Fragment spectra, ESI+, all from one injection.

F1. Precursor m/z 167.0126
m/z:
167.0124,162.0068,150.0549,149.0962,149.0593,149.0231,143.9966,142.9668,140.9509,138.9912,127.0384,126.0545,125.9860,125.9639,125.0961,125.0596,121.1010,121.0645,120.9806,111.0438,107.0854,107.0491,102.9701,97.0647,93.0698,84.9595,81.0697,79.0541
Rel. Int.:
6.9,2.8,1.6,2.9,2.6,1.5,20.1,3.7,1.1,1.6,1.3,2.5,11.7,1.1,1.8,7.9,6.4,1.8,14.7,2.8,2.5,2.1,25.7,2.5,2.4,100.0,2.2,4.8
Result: Likely inorganic or metal-containing ion. Observed at 398 s.

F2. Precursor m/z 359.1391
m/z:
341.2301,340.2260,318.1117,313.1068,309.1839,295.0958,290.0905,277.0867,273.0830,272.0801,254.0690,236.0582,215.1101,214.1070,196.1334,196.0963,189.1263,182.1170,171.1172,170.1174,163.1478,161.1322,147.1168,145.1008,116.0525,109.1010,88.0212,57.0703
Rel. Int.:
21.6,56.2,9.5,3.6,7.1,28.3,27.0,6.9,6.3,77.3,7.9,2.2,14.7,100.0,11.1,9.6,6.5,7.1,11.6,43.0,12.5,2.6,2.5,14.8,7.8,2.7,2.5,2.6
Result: Small ions: 170.1174 C9H16NO2+, 163.1478 C12H19+, 145.1008 C11H13+. Formula: undetermined. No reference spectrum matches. Observed at 397 s.

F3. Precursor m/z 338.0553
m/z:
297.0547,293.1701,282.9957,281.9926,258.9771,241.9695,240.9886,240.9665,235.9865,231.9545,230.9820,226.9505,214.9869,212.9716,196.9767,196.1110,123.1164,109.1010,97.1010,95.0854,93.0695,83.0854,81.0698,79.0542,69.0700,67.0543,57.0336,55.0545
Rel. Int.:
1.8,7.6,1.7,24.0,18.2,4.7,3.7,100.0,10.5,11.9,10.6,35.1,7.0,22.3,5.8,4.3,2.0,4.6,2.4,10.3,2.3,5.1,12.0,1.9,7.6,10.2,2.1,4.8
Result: Likely inorganic or metal-containing ion. A better scan would help confirm this. Observed at 397 s.

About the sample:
Instrument: Q Exactive
Study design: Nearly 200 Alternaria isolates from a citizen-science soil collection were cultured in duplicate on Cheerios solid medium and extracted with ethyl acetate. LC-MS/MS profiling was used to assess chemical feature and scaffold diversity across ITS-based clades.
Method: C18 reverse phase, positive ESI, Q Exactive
Run type: blank
Study: Chemical and Genetic Fungal Diversity
Accession: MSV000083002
